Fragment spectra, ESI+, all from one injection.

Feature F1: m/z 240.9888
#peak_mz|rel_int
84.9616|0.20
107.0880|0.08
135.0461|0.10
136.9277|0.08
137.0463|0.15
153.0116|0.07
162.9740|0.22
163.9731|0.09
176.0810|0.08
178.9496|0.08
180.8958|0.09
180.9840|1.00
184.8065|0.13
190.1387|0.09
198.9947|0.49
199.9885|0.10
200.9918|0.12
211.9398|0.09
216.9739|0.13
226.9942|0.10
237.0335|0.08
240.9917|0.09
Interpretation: Likely inorganic or metal-containing ion. This scan alone may not settle the call. Elutes at 0.5 min.

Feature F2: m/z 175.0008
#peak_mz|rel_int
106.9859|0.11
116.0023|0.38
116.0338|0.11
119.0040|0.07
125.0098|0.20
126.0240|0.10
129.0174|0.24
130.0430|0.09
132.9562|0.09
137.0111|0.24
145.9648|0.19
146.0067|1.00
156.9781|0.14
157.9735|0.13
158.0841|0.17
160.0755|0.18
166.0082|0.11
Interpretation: Precursor loses NH3 to 157.9735. Elutes at 0.5 min.

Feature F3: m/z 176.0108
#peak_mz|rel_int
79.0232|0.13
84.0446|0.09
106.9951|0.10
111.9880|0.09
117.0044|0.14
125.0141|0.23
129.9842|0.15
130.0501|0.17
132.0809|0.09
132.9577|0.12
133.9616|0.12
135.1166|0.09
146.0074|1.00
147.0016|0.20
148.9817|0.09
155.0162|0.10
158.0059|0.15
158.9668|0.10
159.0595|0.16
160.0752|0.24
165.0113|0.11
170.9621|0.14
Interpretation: Fragments with one fitting formula: 84.0446 C4H6NO+. Elutes at 0.6 min.

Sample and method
Source: Mus musculus
Mass spectrometer: maXis
Project: CalTech murine model autism study
